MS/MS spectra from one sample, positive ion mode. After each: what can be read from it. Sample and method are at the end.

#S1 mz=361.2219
57.0704 [8.8] <C4H9+> | 69.0702 [12.0] <C5H9+> | 83.0857 [6.6] <C6H11+> | 90.9767 [29.5] | 95.0856 [9.7] <C7H11+> | 101.0598 [6.5] <C5H9O2+> | 109.1014 [18.3] <C8H13+> | 123.1171 [8.2] <C9H15+> | 129.0185 [100.0] <C5H5O4+> | 130.0219 [6.6] | 157.0133 [7.2] <C6H5O5+> | 158.9641 [13.7] | 163.0754 [12.2] <C10H11O2+> | 185.0813 [37.7] <C9H13O4+>
Interpretation: [M+H]+ of C18H32O7; best candidate, uncertain: Tributyl citrate, CCCCOC(=O)CC(O)(CC(=O)OCCCC)C(=O)OCCCC. Likely class: Carboxylic acids and derivatives. Confidence 0.55. tR 6.7 min.
Possible structures for C18H32O7 [M+H]+ (probability): Tributyl citrate, CCCCOC(=O)CC(O)(CC(=O)OCCCC)C(=O)OCCCC, p=55%; dibutyl 2-(1-butylperoxyethenyl)-2-hydroxybutanedioate, C=C(OOCCCC)C(O)(CC(=O)OCCCC)C(=O)OCCCC, p=12%; tris(2-methylpropyl) 2-hydroxypropane-1,2,3-tricarboxylate, CC(C)COC(=O)CC(O)(CC(=O)OCC(C)C)C(=O)OCC(C)C, p=4%; CCCCOC(=O)CC(O)(CC(=O)OCC(C)C)C(=O)OCC(C)C, p=4%; not listed, p=25%

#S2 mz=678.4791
57.0704 [17.6] <C4H9+> | 71.0858 [32.2] <C5H11+> | 85.1013 [20.7] <C6H13+> | 87.0441 [21.7] <C4H7O2+> | 89.0598 [100.0] <C4H9O2+> | 121.0650 [15.8] <C8H9O+> | 131.0704 [6.0] <C6H11O3+> | 133.0862 [55.1] <C6H13O3+> | 147.0807 [11.0] <C10H11O+> | 149.0962 [5.2] <C10H13O+> | 165.0911 [10.3] <C10H13O2+> | 177.1124 [7.9] <C8H17O4+> | 247.2057 [18.7] <C17H27O+> | 291.2317 [19.6] <C19H31O2+>
Interpretation: [M+NH4]+ of C35H64O11; a weak lead is CCCCCCCCCc1ccc(OCCOCCOCCOCCOCCOCCOCCOCCOCCOCCO)cc1 or something close to it. Confidence 0.52. tR 6.7 min.
Possible structures for C35H64O11 [M+NH4]+ (probability): CCCCCCCCCc1ccc(OCCOCCOCCOCCOCCOCCOCCOCCOCCOCCO)cc1, p=17%; CCCCCCC(C)(C)c1ccc(OCCOCCOCCOCCOCCOCCOCCOCCOCCOCCO)cc1, p=14%; CC(C)CC(C)CC(C)c1ccc(OCCOCCOCCOCCOCCOCCOCCOCCOCCOCCO)cc1, p=6%; not listed, p=63%

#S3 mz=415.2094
57.0703 [13.5] <C4H9+> | 71.0858 [23.4] <C5H11+> | 89.0598 [28.3] | 95.0855 [13.8] <C7H11+> | 109.1013 [19.5] <C8H13+> | 119.0859 [13.7] <C9H11+> | 121.0651 [23.2] <C8H9O+> | 123.1169 [16.3] <C9H15+> | 165.0913 [15.3] <C10H13O2+> | 259.0575 [20.5] <C12H12NaO5+> | 271.1540 [35.8] <C14H23O5+> | 303.0838 [15.4] <C14H16NaO6+> | 371.1828 [51.7] <C20H28NaO5+ (C2H4O lost)> | 415.2091 [100.0] <C22H32NaO6+ (precursor)>
Interpretation: Ion formula probably C22H32NaO6+. Confidence 0.83. tR 6.7 min.

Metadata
MS platform: Q Exactive
Study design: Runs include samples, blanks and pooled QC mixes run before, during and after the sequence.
Run type: blank
Data set: Laboratory UC Berkeley Metabolomics
MassIVE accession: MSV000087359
